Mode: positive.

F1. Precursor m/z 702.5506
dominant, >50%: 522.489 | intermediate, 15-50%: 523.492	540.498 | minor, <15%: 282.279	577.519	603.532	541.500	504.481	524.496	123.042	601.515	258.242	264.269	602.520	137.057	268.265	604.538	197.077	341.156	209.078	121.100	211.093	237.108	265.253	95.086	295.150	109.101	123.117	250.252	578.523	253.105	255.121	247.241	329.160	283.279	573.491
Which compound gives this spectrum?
Tentatively the lipid HexCer 33:1;O3 (C39H75NO9, [M+H]+). Confidence 0.55. Retention time: 585 s.
Annotated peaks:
- 258.242 C15H32NO2+
- 264.269 C18H34N+
- 282.279 C18H36NO+
- 522.489 C33H64NO3+ loss of C6H12O6
- 540.498 C33H66NO4+ loss of C6H10O5
- 577.519 C37H69O4+ loss of C2H7NO5

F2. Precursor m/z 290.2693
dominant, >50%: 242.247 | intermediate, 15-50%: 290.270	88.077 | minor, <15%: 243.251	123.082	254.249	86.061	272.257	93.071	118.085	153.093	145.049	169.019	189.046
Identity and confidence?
Ion formula probably C16H36NO3+. The call may need more than this one scan. Confidence 0.52. Retention time: 352 s.
Annotated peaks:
- 86.061 C4H8NO+
- 93.071 C7H9+ loss of C9H27NO3
- 242.247 C15H32NO+ loss of CH4O2
- 254.249 C16H32NO+ loss of 2 H2O
- 272.257 C16H34NO2+ loss of H2O
- 290.270 C16H36NO3+ precursor

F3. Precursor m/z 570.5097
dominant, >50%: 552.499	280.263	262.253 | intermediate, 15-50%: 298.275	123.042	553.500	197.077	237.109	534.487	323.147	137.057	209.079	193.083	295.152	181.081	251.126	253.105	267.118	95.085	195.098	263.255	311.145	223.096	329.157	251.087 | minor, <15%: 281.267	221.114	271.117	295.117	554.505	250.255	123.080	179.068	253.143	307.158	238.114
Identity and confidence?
Likely formula C34H67NO5 ([M+H]+, ion C34H68NO5+). Retention time: 572 s.

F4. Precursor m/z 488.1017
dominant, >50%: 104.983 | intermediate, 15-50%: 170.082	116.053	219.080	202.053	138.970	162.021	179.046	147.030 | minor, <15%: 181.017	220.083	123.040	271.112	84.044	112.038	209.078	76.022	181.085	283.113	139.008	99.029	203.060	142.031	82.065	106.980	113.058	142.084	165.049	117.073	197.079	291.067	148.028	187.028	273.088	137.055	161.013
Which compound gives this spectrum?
Small ions: 84.044 C4H6NO+, 82.065 C5H8N+. Retention time: 298 s.

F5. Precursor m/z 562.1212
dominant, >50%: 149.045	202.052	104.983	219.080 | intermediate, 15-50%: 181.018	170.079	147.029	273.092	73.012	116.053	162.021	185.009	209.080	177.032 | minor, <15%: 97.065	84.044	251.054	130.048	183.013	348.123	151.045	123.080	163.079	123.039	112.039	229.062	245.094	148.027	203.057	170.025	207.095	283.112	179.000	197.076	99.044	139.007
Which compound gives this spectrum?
Small ions: 123.080 C8H11O+, 112.039 C5H6NO2+, 97.065 C6H9O+, 84.044 C4H6NO+. Retention time: 340 s.

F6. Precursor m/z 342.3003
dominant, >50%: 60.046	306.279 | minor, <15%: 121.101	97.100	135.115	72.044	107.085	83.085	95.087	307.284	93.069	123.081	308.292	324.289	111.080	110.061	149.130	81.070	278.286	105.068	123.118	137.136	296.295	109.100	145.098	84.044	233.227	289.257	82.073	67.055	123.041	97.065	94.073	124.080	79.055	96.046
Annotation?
Likely formula C20H39NO3 ([M+H]+, ion C20H40NO3+). Retention time: 411 s.

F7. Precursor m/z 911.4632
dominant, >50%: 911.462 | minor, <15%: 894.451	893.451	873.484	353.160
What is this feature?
Ion formula probably C46H71O18+. Retention time: 257 s.

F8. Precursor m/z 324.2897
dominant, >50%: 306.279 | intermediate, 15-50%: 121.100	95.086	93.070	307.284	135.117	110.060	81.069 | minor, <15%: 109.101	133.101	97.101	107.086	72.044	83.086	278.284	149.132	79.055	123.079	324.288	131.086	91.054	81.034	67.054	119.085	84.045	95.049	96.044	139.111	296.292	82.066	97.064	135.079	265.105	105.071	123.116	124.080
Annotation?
Tentatively the lipid SPB 20:3;O2 (C20H37NO2, [M+H]+). Confidence 0.52. Retention time: 409 s.
Annotated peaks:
- 67.054 C5H7+
- 72.044 C3H6NO+
- 79.055 C6H7+
- 81.034 C5H5O+
- 81.069 C6H9+
- 82.066 C5H8N+
- 84.045 C4H6NO+
- 91.054 C7H7+
- 93.070 C7H9+
- 95.049 C6H7O+
- 95.086 C7H11+
- 96.044 C5H6NO+
- 97.064 C6H9O+
- 97.101 C7H13+
- 105.071 C8H9+
- 107.086 C8H11+
- 109.101 C8H13+
- 110.060 C6H8NO+
- 119.085 C9H11+
- 121.100 C9H13+
- 123.079 C8H11O+
- 123.116 C9H15+
- 131.086 C10H11+ loss of C10H27NO2
- 133.101 C10H13+ loss of C10H25NO2
- 135.117 C10H15+ loss of C10H23NO2
- 139.111 C9H15O+ loss of C11H23NO
- 149.132 C11H17+ loss of C9H21NO2
- 278.284 C19H36N+ loss of CH2O2
- 306.279 C20H36NO+ loss of H2O
- 324.288 C20H38NO2+ precursor

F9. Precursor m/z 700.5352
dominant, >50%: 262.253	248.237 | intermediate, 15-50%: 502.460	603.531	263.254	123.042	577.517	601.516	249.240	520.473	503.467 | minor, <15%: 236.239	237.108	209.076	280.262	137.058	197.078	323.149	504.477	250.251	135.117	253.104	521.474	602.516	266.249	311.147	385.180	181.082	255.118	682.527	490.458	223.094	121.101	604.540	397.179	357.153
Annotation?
Probably HexCer 33:2;O3, C39H73NO9, as [M+H]+. Confidence 0.87. Retention time: 576 s.
Annotated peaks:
- 121.101 C9H13+
- 135.117 C10H15+
- 248.237 C17H30N+
- 250.251 C17H32N+
- 262.253 C18H32N+
- 266.249 C17H32NO+
- 280.262 C18H34NO+
- 323.149 C17H23O6+
- 357.153 C17H25O8+
- 502.460 C33H60NO2+ loss of C6H14O7
- 504.477 C33H62NO2+ loss of C6H12O7
- 520.473 C33H62NO3+ loss of C6H12O6
- 577.517 C37H69O4+ loss of C2H5NO5
- 682.527 C39H72NO8+ loss of H2O

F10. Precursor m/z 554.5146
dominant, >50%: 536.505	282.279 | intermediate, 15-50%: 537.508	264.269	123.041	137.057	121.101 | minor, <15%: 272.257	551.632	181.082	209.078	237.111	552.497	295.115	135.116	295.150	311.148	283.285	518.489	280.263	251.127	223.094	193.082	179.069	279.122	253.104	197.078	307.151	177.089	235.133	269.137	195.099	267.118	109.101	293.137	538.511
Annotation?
Likely formula C34H67NO4 ([M+H]+, ion C34H68NO4+). Class: Sphingolipids. Confidence 0.81. Retention time: 603 s.
Annotated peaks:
- 109.101 C8H13+
- 121.101 C9H13+
- 135.116 C10H15+
- 272.257 C16H34NO2+
- 280.263 C18H34NO+
- 282.279 C18H36NO+
- 536.505 C34H66NO3+ loss of H2O

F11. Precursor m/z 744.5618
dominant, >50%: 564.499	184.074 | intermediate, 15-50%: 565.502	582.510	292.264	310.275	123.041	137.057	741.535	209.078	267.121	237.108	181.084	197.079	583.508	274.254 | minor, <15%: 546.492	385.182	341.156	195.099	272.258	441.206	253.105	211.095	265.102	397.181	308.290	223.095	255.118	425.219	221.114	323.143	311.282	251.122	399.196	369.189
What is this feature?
Neutral losses: C6H10O5 to 582.510, C6H12O6 to 564.499. Retention time: 560 s.

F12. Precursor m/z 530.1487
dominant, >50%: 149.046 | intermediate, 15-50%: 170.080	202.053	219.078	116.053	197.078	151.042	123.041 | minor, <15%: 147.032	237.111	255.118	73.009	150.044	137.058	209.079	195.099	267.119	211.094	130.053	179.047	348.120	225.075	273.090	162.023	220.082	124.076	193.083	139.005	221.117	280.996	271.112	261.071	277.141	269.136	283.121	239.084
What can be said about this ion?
Reads as siloxane background ion. Confidence 0.95. Retention time: 324 s.

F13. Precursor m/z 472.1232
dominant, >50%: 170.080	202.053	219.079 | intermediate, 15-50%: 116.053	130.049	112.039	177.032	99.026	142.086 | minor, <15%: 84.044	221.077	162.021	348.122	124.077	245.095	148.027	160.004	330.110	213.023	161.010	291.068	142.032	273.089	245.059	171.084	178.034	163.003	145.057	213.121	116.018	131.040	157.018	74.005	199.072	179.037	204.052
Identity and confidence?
Small ions: 142.086 C7H12NO2+, 130.049 C5H8NO3+, 112.039 C5H6NO2+, 84.044 C4H6NO+. Retention time: 226 s.

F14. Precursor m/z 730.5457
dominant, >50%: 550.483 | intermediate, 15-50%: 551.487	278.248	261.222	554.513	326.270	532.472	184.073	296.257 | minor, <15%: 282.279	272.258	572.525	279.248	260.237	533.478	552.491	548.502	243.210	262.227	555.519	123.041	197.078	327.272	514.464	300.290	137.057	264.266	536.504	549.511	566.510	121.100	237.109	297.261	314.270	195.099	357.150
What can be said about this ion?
Likely formula C40H75NO10 ([M+H]+, ion C40H76NO10+). Confidence 0.96. Retention time: 586 s.
Annotated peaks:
- 184.073 C9H12O4+•
- 243.210 C18H27+
- 260.237 C18H30N+
- 261.222 C18H29O+
- 272.258 C16H34NO2+
- 278.248 C18H32NO+
- 282.279 C18H36NO+
- 296.257 C18H34NO2+
- 326.270 C19H36NO3+
- 532.472 C34H62NO3+ loss of C6H14O7
- 548.502 C35H66NO3+ loss of C5H10O7
- 550.483 C34H64NO4+ loss of C6H12O6
- 554.513 C34H68NO4+ loss of C6H8O6
- 572.525 C34H70NO5+ loss of C6H6O5

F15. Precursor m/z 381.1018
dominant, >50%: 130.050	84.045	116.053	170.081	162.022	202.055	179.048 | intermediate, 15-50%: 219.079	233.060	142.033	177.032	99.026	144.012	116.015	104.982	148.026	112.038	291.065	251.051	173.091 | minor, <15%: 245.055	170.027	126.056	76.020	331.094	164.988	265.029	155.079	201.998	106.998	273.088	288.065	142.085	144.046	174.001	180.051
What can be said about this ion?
Small ions: 173.091 C7H13N2O3+, 170.081 C8H12NO3+, 130.050 C5H8NO3+, 84.045 C4H6NO+. Commonly read as 84.045 (glutamate or glutamine fragment), though other structures fit. Candidate ion formulas, none certain: C19H17N4O3S+ (92% of fragment height). Retention time: 234 s.

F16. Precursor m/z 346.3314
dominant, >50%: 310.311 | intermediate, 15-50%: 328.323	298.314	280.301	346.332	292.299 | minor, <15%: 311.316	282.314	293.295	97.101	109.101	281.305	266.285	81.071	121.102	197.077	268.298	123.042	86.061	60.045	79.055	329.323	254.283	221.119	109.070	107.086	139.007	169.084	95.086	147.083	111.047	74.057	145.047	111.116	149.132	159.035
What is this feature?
Ion formula probably C20H44NO3+. Another ion of the same compound would help confirm this. Confidence 0.85. Retention time: 427 s.
Annotated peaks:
- 97.101 C7H13+
- 109.101 C8H13+
- 282.314 C19H40N+ loss of CH2O2 + H2O
- 292.299 C20H38N+ loss of 3 H2O
- 310.311 C20H40NO+ loss of 2 H2O
- 346.332 C20H44NO3+ precursor

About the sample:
Organism listed for the study: Homo sapiens
Acquired on: maXis
Study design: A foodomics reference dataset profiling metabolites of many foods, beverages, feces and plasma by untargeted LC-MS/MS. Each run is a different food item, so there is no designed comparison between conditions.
Preparation in this study: Ethanol extraction of food, fecal and plasma samples; C18 reversed-phase UHPLC, positive polarity, Bruker maXis Impact qTOF LC-MS/MS.
Method: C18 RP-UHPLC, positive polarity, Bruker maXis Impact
Material: white.onions
Extract: ethanol
Title: CIAO C18-LC-MS/MS Positive Polarity
